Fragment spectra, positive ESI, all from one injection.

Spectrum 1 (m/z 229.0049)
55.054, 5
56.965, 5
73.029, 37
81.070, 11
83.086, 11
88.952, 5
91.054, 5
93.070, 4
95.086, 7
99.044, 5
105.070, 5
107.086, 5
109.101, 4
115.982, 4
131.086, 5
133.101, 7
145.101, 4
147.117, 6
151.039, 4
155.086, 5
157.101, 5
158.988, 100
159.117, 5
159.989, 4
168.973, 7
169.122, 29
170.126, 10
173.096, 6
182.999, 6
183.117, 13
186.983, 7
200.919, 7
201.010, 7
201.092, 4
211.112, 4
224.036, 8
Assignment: No formula scored well. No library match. Energy setting: 30.

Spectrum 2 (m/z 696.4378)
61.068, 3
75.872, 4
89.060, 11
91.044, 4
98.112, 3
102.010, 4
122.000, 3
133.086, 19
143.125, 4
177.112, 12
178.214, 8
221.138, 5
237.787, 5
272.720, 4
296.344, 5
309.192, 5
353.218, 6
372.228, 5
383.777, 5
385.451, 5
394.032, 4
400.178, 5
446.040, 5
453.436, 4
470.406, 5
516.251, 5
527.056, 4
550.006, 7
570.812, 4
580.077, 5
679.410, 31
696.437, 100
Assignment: Tentatively HO-PEG15-OH, OCCOCCOCCOCCOCCOCCOCCOCCOCCOCCOCCOCCOCCOCCOCCO or a related isomer (C30H62O16, [M+NH4]+). Energy setting: 10.
Chance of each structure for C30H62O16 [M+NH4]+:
- HO-PEG15-OH, OCCOCCOCCOCCOCCOCCOCCOCCOCCOCCOCCOCCOCCOCCOCCO 0.43
- something else 0.57
Assigned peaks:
- 89.060: C4H9O2+
- 133.086: C6H13O3+
- 177.112: C8H17O4+
- 221.138: C10H21O5+
- 309.192: C14H29O7+
- 353.218: C16H33O8+
- 679.410: C30H63O16+
- 696.437: C30H66NO16+ precursor

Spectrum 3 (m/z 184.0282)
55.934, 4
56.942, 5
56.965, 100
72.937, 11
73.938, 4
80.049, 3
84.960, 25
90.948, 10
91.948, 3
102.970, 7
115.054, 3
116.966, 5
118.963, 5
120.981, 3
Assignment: Reads as inorganic or metal-containing ion. Energy setting: 80.

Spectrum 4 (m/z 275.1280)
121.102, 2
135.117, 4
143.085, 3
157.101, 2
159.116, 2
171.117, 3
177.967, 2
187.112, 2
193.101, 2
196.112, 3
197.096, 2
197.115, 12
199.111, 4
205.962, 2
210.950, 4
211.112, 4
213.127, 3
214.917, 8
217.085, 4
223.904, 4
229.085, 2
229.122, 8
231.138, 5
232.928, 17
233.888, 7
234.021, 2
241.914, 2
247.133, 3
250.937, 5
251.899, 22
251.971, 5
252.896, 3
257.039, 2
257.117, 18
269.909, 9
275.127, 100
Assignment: Ion formula probably C16H19O4+. Energy setting: 15.

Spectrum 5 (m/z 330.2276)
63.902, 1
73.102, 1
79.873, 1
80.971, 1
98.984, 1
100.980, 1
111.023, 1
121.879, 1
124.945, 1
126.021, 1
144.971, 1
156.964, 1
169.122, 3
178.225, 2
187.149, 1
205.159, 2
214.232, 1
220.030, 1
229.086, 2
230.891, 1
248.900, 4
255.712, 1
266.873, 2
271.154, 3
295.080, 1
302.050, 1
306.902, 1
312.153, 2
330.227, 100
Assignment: Ion formula probably C17H32NO5+. Energy setting: 15.

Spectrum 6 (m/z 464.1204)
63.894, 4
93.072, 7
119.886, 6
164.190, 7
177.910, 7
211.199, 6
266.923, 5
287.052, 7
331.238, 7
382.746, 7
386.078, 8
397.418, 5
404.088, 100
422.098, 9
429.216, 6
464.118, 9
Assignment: Tentative formulas, best first: C25H23ClN3O2S+ (score 0.32, explains 40%). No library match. Energy setting: 15.

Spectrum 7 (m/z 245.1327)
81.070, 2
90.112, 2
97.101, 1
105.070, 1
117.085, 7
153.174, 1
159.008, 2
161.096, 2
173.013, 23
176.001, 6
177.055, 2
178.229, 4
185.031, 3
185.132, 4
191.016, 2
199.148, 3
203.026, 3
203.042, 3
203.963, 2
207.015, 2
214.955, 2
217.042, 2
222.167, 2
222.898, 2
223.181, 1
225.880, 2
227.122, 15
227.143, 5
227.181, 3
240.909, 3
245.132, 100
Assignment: Losses from the precursor: H2O to 227.122. By mass alone: 81.070 C6H9+. No formula scored well. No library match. Energy setting: 20.

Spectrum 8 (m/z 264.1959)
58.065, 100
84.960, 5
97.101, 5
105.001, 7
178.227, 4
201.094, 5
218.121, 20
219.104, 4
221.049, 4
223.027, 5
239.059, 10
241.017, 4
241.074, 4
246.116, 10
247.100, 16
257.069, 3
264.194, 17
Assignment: Likely formula C16H25NO2 ([M+H]+, ion C16H26NO2+). Energy setting: 20.
Assigned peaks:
- 58.065: C3H8N+
- 97.101: C7H13+
- 264.194: C16H26NO2+ precursor

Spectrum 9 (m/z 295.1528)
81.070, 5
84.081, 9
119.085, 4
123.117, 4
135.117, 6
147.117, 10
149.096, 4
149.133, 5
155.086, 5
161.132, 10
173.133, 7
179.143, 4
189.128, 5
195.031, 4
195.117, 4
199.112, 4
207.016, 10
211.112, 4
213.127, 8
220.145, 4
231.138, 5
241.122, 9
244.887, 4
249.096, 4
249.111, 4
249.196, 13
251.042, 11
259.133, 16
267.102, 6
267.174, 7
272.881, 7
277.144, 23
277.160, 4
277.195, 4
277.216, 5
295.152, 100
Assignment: Losses from the precursor: C2H6O to 249.111, C6H10O4 to 149.096. By mass alone: 173.133 C13H17+, 161.132 C12H17+, 155.086 C12H11+, 149.133 C11H17+, 149.096 C10H13O+, 147.117 C11H15+, 135.117 C10H15+, 123.117 C9H15+, 84.081 C5H10N+, 81.070 C6H9+. No formula scored well. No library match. Energy setting: 20.

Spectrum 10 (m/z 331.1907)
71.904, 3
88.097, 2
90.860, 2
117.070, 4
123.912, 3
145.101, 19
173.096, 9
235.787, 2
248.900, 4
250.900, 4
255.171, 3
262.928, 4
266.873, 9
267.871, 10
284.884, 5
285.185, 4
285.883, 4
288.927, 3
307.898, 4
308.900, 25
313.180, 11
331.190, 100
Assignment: The ion is C20H27O4+. Energy setting: 20.

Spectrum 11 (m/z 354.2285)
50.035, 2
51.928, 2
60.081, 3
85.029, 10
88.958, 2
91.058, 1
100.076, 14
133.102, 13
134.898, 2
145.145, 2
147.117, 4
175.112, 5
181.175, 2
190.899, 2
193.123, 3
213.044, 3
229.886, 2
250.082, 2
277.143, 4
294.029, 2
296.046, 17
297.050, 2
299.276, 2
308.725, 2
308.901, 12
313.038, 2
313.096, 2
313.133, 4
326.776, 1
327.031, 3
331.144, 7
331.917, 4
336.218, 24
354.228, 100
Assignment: Losses from the precursor: H2O to 336.218. By mass alone: 147.117 C11H15+, 145.145 C6H17N4+, 133.102 C10H13+, 100.076 C5H10NO+, 85.029 C4H5O2+, 60.081 C3H10N+. No formula scored well. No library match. Energy setting: 20.

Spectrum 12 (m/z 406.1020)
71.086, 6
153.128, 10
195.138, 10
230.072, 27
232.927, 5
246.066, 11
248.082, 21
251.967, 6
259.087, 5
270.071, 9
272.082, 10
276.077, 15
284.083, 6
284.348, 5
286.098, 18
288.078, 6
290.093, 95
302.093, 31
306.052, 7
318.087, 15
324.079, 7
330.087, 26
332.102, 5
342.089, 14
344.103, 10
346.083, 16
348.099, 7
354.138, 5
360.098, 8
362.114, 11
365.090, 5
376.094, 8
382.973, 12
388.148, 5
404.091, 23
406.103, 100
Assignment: Likely formula C21H15N3O6 ([M+H]+, ion C21H16N3O6+). Energy setting: 20.
Assigned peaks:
- 230.072: C15H8N3+
- 246.066: C15H8N3O+
- 248.082: C15H10N3O+
- 259.087: C17H11N2O+
- 272.082: C17H10N3O+
- 276.077: C16H10N3O2+
- 284.083: C18H10N3O+
- 286.098: C18H12N3O+
- 288.078: C17H10N3O2+
- 290.093: C17H12N3O2+
- 302.093: C18H12N3O2+
- 330.087: C19H12N3O3+
- 342.089: C20H12N3O3+
- 344.103: C20H14N3O3+
- 346.083: C19H12N3O4+
- 348.099: C19H14N3O4+
- 360.098: C20H14N3O4+
- 362.114: C20H16N3O4+
- 376.094: C20H14N3O5+
- 406.103: C21H16N3O6+ precursor

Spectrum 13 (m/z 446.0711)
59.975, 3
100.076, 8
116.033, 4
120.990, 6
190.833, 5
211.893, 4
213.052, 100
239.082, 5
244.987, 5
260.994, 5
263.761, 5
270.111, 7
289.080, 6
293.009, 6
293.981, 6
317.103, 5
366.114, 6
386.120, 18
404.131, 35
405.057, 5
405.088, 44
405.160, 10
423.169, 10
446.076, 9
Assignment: Likely formula C19H21NO6S2 ([M+Na]+, ion C19H21NNaO6S2+). Energy setting: 20.

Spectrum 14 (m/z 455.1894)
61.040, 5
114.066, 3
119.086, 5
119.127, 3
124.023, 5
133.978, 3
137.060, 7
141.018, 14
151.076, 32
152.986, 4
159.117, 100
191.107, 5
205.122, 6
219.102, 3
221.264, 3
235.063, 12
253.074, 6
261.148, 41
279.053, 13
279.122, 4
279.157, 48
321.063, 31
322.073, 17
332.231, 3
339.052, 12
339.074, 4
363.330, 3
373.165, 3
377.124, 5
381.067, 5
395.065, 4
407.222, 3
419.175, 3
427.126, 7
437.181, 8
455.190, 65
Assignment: Ion formula probably C20H32NaO10+. Energy setting: 20.
Assigned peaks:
- 119.086: C9H11+
- 137.060: C8H9O2+
- 141.018: C6H5O4+
- 151.076: C9H11O2+
- 159.117: C12H15+
- 191.107: C12H15O2+
- 205.122: C13H17O2+
- 261.148: C16H21O3+
- 279.157: C14H24NaO4+
- 455.190: C20H32NaO10+ precursor

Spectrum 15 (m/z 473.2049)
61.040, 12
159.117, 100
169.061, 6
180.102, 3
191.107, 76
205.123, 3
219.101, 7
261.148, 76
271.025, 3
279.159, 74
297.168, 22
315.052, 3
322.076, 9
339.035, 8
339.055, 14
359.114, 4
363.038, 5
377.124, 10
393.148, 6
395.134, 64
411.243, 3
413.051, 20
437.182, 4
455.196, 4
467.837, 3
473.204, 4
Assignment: By mass alone: 169.061 C7H9N2O3+, 159.117 C12H15+. No formula scored well. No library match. Energy setting: 20.

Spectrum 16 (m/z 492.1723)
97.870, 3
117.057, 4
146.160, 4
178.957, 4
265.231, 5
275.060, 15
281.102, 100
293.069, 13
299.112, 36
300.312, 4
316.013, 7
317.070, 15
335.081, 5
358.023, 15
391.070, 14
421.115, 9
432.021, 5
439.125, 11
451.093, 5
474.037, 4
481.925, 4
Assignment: Likely formula C20H26O13 ([M+NH4]+, ion C20H30NO13+). A better scan would help confirm this. Energy setting: 20.
Assigned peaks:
- 281.102: C14H17O6+
- 299.112: C14H19O7+
- 439.125: C20H23O11+

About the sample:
Organism listed for the study: Homo sapiens
Dataset: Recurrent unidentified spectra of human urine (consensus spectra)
